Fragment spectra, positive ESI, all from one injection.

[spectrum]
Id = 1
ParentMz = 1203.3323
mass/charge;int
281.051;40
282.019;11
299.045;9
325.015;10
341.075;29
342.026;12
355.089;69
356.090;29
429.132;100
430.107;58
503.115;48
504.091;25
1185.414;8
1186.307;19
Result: Reads as siloxane background ion. This scan alone may not settle the call. (p = 0.93). Retention time: 1551 s.

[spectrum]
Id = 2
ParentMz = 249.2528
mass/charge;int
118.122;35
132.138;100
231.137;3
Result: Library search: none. Formula: undetermined. Small ions: 132.138 C7H18NO+, 118.122 C6H16NO+. Retention time: 1628 s.

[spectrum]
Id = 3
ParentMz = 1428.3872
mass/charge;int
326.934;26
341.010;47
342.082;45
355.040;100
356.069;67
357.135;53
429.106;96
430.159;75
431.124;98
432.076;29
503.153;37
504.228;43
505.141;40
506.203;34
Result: Reads as siloxane background ion. This scan alone may not settle the call. (p = 0.93). Retention time: 1607 s.

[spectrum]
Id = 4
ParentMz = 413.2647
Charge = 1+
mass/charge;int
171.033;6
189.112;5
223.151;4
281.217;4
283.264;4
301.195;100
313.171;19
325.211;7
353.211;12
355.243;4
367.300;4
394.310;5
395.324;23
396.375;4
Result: Ion formula probably C24H38NaO4+. This ion alone may not settle the call. Retention time: 1526 s.

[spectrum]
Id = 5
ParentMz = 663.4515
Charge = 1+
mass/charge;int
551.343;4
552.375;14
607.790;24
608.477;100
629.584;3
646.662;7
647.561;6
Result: Ion formula probably C42H64O4P+. This scan alone may not settle the call. Retention time: 1508 s.

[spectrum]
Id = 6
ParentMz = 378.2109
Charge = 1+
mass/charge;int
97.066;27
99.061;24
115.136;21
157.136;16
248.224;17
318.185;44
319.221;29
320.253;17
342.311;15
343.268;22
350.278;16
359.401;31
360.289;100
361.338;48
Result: Ion formula probably C17H32NO8+. This scan alone may not settle the call. Retention time: 1505 s.

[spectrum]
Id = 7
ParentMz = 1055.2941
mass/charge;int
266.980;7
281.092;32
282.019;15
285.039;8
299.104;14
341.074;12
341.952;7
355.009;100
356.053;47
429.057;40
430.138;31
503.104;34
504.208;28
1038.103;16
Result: Reads as siloxane background ion. This scan alone may not settle the call. (p = 0.93). Retention time: 1509 s.

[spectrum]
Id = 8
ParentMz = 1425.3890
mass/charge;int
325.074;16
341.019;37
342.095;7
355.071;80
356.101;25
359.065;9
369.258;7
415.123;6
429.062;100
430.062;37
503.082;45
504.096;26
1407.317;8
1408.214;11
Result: Reads as siloxane background ion. This scan alone may not settle the call. (p = 0.93). Retention time: 1603 s.

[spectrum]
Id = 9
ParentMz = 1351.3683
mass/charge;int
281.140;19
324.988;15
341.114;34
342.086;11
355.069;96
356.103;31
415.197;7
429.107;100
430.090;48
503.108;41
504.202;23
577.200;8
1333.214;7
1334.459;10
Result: Reads as siloxane background ion. This scan alone may not settle the call. (p = 0.93). Retention time: 1590 s.

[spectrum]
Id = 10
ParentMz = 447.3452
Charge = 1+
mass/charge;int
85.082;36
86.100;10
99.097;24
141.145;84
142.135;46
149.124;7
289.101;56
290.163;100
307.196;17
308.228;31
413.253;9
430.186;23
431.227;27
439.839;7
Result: Ion formula probably C28H47O4+. This scan alone may not settle the call. Much of the strong signal is not assigned to this ion. Retention time: 1529 s.

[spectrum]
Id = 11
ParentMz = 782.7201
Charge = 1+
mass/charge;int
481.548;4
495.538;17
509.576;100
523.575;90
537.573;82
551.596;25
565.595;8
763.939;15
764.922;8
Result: The ion is C48H96NO6+. This scan alone may not settle the call. Retention time: 1642 s.

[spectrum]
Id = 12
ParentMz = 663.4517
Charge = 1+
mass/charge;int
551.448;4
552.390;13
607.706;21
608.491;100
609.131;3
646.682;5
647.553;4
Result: Ion formula probably C42H64O4P+. This scan alone may not settle the call. Much of the strong signal is not assigned to this ion. Retention time: 1583 s.

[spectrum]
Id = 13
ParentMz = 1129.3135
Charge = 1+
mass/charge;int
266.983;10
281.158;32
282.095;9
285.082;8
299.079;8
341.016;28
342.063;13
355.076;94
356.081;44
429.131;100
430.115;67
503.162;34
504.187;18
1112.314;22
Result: Reads as siloxane background ion. This scan alone may not settle the call. (p = 0.93). Retention time: 1533 s.

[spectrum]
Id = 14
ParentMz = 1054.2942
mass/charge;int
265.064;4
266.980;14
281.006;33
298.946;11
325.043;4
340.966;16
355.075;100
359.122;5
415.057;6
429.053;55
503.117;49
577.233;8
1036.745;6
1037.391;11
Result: Reads as siloxane background ion. This scan alone may not settle the call. (p = 0.93). Retention time: 1510 s.

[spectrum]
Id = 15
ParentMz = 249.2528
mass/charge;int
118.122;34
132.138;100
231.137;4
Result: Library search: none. Formula: undetermined. Small ions: 132.138 C7H18NO+, 118.122 C6H16NO+. Retention time: 1581 s.

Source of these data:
Instrument: LTQ Velos ETD
Study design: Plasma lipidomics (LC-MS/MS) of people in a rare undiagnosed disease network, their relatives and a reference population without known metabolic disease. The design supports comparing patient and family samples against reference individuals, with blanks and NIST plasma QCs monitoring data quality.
Method: LC-MS/MS lipidomics positive mode
Run type: blank
Data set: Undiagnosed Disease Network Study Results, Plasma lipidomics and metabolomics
